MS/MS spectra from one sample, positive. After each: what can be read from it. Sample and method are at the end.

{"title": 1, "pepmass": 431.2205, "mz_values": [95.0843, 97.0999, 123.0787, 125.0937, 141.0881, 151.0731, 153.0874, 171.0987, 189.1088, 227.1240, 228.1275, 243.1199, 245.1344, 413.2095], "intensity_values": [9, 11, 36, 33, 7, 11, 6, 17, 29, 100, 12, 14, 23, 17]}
Mass differences fit H2O to 413.2095. Low-mass fragments fit 97.0999 C7H13+. Formula: undetermined. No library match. Retention 4.6 min.

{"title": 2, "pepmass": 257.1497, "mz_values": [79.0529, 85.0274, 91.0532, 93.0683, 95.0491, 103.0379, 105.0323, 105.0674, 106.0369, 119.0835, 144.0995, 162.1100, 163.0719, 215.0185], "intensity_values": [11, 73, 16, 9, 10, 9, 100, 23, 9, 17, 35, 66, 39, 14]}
Candidate ion formulas, none certain: C12H21N2O4+ 0.50. If right, neutral C12H20N2O4, [M+H]+. Under C12H21N2O4+: fragment formulas: 163.0719 C5H11N2O4+, 162.1100 C7H16NO3+, 144.0995 C7H14NO2+, 119.0835 C9H11+, 105.0674 C3H9N2O2+, 105.0323 C7H5O+, 103.0379 C4H7O3+, 95.0491 C6H7O+, 93.0683 C7H9+, 91.0532 C7H7+, 85.0274 C4H5O2+, 79.0529 C6H7+. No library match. Retention 4.7 min.

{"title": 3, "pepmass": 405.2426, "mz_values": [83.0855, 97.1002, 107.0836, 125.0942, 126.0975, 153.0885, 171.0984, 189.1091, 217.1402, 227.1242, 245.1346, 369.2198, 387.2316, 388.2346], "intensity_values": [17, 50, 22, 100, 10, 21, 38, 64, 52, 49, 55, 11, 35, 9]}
Mass differences fit H2O to 387.2316, 2 H2O to 369.2198. Low-mass fragments fit 97.1002 C7H13+, 83.0855 C6H11+. Formula: undetermined. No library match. Retention 4.7 min.

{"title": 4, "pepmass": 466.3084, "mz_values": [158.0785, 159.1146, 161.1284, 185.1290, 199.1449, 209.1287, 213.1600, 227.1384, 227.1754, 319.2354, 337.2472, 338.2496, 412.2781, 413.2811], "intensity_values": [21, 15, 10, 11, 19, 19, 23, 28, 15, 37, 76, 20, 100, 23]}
Mass differences fit 3 H2O to 412.2781. Candidate ion formulas, none certain: C28H40N3O3+ 0.12. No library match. Retention 4.8 min.

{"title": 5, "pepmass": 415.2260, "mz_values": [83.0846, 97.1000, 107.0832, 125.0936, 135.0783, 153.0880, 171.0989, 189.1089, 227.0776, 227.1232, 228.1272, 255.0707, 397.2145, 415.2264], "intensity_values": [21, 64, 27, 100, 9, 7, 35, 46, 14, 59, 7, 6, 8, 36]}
Low-mass fragments fit 97.1000 C7H13+, 83.0846 C6H11+. Formula: undetermined. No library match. Retention 4.9 min.

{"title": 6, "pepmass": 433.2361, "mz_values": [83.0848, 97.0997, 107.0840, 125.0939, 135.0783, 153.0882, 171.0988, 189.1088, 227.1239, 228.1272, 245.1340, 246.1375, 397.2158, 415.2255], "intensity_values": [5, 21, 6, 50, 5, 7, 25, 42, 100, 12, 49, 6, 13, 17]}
Mass differences fit H2O to 415.2255, 2 H2O to 397.2158. Low-mass fragments fit 97.0997 C7H13+. Formula: undetermined. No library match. Retention 4.9 min.

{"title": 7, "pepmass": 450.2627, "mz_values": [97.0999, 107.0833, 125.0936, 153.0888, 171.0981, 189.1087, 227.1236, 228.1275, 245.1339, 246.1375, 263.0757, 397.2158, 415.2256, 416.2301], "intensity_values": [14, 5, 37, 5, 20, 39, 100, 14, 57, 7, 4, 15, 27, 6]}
Mass differences fit H2O + NH3 to 415.2256. Low-mass fragments fit 97.0999 C7H13+. Formula: undetermined. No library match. Retention 4.9 min.

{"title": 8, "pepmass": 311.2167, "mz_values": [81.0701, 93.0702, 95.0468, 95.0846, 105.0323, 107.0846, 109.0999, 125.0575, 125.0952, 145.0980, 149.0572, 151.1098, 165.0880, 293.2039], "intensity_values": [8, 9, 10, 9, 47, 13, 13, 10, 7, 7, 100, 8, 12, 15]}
Mass differences fit H2O to 293.2039. Low-mass fragments fit 93.0702 C7H9+, 81.0701 C6H9+. Formula: undetermined. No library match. Retention 4.9 min.

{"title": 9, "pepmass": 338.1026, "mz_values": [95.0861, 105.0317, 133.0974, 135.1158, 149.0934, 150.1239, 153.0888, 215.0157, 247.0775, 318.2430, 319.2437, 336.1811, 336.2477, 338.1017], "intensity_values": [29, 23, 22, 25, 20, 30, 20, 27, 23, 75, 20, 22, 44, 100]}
Low-mass fragments fit 95.0861 C7H11+. Formula: undetermined. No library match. Retention 5.0 min.

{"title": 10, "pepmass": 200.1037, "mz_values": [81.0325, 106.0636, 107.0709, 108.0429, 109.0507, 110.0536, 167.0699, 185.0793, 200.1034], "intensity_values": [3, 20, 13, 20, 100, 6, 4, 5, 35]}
Best ion formula, uncertain: C8H14N3O3+. This scan alone may not settle the call. (p = 0.75). Retention 5.1 min.
Peak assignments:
200.1034 = precursor
108.0429 = C6H6NO+ (C2H8N2O2 lost)
107.0709 = C4H11O3+ (C4H3N3 lost)
106.0636 = C7H8N+ (CH6N2O3 lost)

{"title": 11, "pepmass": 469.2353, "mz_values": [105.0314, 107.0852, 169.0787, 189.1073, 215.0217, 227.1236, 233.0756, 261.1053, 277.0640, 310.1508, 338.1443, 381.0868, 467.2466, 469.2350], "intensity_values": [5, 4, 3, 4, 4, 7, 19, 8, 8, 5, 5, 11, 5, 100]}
Best ion formula, uncertain: C22H38NaO9+. This ion alone may not settle the call. Retention 5.1 min.

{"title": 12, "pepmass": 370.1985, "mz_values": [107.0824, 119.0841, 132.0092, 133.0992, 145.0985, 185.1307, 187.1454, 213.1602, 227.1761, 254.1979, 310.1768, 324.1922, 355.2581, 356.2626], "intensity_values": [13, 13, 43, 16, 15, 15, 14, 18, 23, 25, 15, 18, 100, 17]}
Mass differences fit CH2O2 to 324.1922, C2H4O2 to 310.1768. Formula: undetermined. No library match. Retention 5.2 min.

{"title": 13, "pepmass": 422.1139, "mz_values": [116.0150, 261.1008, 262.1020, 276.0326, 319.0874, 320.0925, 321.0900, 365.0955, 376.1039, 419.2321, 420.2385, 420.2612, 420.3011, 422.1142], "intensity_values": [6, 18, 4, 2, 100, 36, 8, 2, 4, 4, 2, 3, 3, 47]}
Formula: undetermined. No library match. Retention 5.3 min.

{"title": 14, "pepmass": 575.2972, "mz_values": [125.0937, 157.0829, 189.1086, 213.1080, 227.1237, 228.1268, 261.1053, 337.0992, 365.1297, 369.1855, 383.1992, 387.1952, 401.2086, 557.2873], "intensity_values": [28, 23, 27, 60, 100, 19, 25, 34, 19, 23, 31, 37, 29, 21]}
Mass differences fit H2O to 557.2873. Formula: undetermined. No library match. Retention 5.5 min.

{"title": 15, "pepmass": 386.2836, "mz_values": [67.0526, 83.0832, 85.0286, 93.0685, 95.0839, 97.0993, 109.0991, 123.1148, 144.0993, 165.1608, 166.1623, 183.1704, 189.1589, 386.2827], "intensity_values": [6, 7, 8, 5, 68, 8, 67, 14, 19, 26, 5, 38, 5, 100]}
Low-mass fragments fit 97.0993 C7H13+, 85.0286 C4H5O2+. Formula: undetermined. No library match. Retention 5.5 min.

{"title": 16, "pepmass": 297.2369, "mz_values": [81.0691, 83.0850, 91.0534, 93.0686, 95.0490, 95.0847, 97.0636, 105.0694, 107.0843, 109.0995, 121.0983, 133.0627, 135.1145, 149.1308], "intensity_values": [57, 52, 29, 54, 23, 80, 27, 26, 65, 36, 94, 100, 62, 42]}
Low-mass fragments fit 83.0850 C6H11+. Formula: undetermined. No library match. Retention 5.5 min.

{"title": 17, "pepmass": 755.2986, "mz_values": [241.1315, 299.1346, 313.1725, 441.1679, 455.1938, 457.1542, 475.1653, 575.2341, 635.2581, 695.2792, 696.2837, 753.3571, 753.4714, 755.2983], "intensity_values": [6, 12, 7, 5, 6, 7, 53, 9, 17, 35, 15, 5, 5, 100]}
Mass differences fit C2H4O2 to 695.2792, C6H12O6 to 575.2341. Formula: undetermined. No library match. Retention 5.6 min.

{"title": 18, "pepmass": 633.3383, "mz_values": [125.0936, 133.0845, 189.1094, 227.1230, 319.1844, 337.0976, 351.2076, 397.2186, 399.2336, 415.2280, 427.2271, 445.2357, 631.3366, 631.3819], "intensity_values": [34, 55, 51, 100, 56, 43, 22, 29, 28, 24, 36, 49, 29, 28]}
Candidate ion formulas, none certain: C33H49N2O10+ 0.13. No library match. Retention 5.6 min.

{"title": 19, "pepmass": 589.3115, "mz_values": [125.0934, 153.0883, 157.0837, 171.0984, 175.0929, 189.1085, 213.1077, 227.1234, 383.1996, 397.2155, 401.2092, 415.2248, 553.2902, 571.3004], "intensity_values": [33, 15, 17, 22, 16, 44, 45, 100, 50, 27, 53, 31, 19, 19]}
Mass differences fit H2O to 571.3004, 2 H2O to 553.2902. Formula: undetermined. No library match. Retention 5.6 min.

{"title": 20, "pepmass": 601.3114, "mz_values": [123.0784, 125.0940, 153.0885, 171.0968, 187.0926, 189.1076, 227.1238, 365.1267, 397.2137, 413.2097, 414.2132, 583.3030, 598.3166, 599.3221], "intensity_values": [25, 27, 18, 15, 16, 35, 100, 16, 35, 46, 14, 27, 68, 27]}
Mass differences fit H2O to 583.3030. Formula: undetermined. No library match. Retention 5.7 min.

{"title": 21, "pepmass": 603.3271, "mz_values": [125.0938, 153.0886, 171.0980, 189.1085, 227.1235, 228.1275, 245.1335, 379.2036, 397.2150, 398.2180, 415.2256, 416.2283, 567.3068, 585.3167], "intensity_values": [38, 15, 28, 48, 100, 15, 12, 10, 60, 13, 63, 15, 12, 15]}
Best ion formula, uncertain: C30H49O12+. The selected precursor is its M+2 isotope peak. Retention 5.8 min.

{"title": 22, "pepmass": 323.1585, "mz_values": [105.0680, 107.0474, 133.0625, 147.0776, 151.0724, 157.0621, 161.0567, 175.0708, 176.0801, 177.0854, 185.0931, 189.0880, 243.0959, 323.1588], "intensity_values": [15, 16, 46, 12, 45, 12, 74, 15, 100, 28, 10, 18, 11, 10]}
Best ion formula, uncertain: C16H23N2O5+. The call may need more than this one scan. (p = 0.63). Retention 5.9 min.
Peak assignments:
323.1588 = precursor
243.0959 = C10H15N2O5+ (C6H8 lost)
189.0880 = C7H13N2O4+
185.0931 = C8H13N2O3+
175.0708 = C6H11N2O4+
161.0567 = C5H9N2O4+
157.0621 = C6H9N2O3+
151.0724 = C4H11N2O4+
147.0776 = C5H11N2O3+
133.0625 = C9H9O+
107.0474 = C7H7O+
105.0680 = C8H9+

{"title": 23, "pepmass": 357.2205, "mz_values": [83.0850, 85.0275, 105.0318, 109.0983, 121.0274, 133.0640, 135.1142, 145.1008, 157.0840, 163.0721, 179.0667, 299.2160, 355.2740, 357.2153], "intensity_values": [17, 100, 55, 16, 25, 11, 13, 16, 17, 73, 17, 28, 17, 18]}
Low-mass fragments fit 83.0850 C6H11+. Formula: undetermined. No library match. Retention 5.9 min.

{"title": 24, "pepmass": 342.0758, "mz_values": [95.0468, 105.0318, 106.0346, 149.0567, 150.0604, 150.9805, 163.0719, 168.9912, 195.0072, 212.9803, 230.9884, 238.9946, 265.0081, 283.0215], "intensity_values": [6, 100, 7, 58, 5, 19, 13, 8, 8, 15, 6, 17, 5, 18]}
Likely calcium adduct ion: CaC17H19N2OCl+. (p = 0.55). Retention 6.0 min.

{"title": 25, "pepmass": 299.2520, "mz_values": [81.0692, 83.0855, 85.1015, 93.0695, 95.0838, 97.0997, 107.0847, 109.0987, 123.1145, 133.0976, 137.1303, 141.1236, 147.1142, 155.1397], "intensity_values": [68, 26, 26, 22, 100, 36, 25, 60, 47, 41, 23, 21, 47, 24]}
Low-mass fragments fit 97.0997 C7H13+, 85.1015 C6H13+, 83.0855 C6H11+. Formula: undetermined. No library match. Retention 6.1 min.

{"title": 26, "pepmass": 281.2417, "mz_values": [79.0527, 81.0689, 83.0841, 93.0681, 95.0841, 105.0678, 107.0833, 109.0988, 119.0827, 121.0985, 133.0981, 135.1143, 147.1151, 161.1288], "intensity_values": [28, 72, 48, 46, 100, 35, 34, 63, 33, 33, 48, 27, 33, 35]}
Formula: undetermined. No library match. Retention 6.1 min.

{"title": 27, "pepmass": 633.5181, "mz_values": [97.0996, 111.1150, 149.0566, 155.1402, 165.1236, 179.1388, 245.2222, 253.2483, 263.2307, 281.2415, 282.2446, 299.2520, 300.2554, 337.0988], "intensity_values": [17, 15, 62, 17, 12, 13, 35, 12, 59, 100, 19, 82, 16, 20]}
Low-mass fragments fit 111.1150 C8H15+, 97.0996 C7H13+. Formula: undetermined. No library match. Retention 6.1 min.

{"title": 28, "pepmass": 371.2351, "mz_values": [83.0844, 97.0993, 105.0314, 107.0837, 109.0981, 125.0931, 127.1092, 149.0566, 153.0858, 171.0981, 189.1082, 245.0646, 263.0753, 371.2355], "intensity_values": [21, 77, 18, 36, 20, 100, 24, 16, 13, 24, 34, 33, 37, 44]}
Low-mass fragments fit 97.0993 C7H13+, 83.0844 C6H11+. Formula: undetermined. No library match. Retention 6.2 min.

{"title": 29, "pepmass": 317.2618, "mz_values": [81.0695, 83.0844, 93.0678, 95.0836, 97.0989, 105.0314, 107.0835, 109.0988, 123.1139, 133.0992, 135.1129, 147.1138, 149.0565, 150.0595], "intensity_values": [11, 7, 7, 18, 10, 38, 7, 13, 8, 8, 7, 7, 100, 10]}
Low-mass fragments fit 97.0989 C7H13+, 83.0844 C6H11+. Formula: undetermined. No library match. Retention 6.2 min.

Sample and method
Sample origin: Homo sapiens
Acquired on: maXis
Preparation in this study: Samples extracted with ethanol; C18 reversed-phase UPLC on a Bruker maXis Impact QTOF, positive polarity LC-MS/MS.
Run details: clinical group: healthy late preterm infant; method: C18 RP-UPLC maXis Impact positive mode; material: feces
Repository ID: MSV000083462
